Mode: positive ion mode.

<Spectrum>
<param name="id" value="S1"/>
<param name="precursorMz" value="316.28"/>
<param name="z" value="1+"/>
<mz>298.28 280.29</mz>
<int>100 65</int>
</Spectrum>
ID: Tentative composition C18H38NO3+. This scan alone may not settle the call. Retention time: 2068 s. Collision energy 35.

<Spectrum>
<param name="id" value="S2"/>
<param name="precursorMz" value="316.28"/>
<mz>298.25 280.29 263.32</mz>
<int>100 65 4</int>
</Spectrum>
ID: Tentative composition C18H38NO3+. This scan alone may not settle the call. The spectrum may be mixed. Retention time: 2071 s. Collision energy 35.

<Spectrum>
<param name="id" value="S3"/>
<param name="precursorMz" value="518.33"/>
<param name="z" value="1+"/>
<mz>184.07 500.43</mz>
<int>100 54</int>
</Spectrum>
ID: The ion is C26H49NO7P+. This scan alone may not settle the call. Retention time: 2226 s. Collision energy 35.

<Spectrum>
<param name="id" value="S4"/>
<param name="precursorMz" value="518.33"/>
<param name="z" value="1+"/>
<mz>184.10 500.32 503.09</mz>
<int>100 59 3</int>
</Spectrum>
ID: The ion is C26H49NO7P+. This scan alone may not settle the call. Retention time: 2228 s. Collision energy 35.

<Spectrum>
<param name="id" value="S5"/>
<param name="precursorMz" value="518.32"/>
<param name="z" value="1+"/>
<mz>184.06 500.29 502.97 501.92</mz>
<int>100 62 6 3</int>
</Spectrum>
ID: The ion is C26H49NO7P+. This scan alone may not settle the call. Retention time: 2230 s. Collision energy 35.

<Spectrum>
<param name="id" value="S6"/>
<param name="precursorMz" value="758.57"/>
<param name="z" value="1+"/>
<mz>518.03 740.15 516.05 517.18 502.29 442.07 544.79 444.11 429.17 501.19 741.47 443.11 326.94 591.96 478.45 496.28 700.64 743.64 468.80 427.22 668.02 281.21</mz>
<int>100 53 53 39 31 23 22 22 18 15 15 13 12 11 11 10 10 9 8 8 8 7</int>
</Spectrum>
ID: Tentative composition C42H81NO8P+. Retention time: 2268 s. Collision energy 35.

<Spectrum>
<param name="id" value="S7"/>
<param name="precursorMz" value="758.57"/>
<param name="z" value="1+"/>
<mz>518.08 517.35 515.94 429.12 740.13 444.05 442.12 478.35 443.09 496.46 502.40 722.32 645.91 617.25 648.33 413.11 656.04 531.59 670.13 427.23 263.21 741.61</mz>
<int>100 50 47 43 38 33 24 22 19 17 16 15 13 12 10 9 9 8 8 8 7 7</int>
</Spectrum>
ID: Tentative composition C42H81NO8P+. Retention time: 2289 s. Collision energy 35.

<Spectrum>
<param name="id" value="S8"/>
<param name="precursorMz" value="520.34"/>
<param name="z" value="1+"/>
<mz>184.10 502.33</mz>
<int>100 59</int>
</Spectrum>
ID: A weak lead: LPC 18:2, C26H50NO7P, [M+H]+. This scan alone may not settle the call. Retention time: 2359 s. Collision energy 35.

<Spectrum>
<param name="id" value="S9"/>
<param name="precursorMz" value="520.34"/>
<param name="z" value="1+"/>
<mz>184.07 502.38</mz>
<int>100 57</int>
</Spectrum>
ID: Tentative composition C26H51NO7P+. Retention time: 2360 s. Collision energy 35.

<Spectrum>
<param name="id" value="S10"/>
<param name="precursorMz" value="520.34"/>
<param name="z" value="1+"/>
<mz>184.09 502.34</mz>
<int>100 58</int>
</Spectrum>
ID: A weak lead: LPC 18:2, C26H50NO7P, [M+H]+. This scan alone may not settle the call. Retention time: 2364 s. Collision energy 35.

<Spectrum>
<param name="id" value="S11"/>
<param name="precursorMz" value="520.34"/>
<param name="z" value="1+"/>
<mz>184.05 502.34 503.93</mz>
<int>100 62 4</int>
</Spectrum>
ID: Tentative composition C26H51NO7P+. This scan alone may not settle the call. Retention time: 2366 s. Collision energy 35.

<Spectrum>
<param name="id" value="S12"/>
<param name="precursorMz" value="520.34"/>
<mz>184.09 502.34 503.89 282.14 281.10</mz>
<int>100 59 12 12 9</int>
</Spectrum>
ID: Tentative composition C26H51NO7P+. This scan alone may not settle the call. Retention time: 2369 s. Collision energy 35.

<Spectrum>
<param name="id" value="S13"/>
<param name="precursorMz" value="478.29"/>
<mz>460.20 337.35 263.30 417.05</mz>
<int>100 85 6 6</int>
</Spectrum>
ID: Tentative composition C23H45NO7P+. This scan alone may not settle the call. Retention time: 2390 s. Collision energy 35.

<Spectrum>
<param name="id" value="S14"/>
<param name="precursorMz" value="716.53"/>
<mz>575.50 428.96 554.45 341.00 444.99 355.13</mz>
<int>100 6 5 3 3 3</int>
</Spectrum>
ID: Tentative composition C39H75NO8P+. Retention time: 2954 s. Collision energy 35.

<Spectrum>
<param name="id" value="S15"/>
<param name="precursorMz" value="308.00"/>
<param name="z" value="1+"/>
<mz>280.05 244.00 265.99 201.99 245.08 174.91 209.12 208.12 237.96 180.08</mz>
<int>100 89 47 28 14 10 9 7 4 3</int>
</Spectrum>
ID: Likely inorganic or metal-containing ion. This scan alone may not settle the call. Retention time: 3304 s. Collision energy 35.

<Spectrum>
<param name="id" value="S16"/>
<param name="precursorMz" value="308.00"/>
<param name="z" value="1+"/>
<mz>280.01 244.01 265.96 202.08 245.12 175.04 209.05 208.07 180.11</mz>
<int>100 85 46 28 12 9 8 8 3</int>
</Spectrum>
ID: Likely inorganic or metal-containing ion. This scan alone may not settle the call. Retention time: 3305 s. Collision energy 35.

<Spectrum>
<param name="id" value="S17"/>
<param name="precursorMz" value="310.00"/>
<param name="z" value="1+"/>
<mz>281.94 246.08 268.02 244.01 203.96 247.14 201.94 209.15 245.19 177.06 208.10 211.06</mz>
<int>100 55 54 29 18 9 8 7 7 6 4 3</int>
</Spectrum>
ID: Likely inorganic or metal-containing ion. This scan alone may not settle the call. Retention time: 3305 s. Collision energy 35.

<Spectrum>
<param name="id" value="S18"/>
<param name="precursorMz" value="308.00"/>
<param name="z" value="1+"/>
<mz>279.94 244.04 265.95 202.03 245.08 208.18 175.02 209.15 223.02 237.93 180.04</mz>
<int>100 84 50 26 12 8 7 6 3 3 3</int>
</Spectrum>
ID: Likely inorganic or metal-containing ion. This scan alone may not settle the call. Retention time: 3306 s. Collision energy 35.

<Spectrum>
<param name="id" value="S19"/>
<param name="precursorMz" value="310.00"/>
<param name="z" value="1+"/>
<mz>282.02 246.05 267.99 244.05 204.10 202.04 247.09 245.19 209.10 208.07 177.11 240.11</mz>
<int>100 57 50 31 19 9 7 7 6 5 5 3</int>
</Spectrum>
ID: Likely inorganic or metal-containing ion. This scan alone may not settle the call. Retention time: 3307 s. Collision energy 35.

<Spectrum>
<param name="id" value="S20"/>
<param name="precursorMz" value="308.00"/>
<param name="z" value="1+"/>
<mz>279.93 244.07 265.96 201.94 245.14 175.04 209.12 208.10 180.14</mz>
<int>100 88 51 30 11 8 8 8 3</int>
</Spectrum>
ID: Likely inorganic or metal-containing ion. This scan alone may not settle the call. Retention time: 3308 s. Collision energy 35.

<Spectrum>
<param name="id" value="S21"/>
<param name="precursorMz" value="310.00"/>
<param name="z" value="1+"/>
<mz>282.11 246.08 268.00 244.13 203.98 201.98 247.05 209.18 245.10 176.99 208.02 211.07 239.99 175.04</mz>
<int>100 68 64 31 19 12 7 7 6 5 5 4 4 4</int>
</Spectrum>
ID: Likely inorganic or metal-containing ion. This scan alone may not settle the call. Retention time: 3308 s. Collision energy 35.

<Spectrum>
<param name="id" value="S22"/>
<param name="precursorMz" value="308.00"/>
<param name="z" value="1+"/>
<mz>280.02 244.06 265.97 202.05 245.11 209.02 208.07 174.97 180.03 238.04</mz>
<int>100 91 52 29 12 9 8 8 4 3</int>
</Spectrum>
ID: Likely inorganic or metal-containing ion. This scan alone may not settle the call. Retention time: 3309 s. Collision energy 35.

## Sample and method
Listed for the study as a whole: Allium tuberosum, Allium fistulosum x Allium tuberosum, Allium fistulosum, blank sample
Mass spectrometer: LTQ-FT (Thermo Fisher Scientific)
Run details: cultivar: Kinumidori; tissue: leaf; organism: Allium tuberosum
Dataset: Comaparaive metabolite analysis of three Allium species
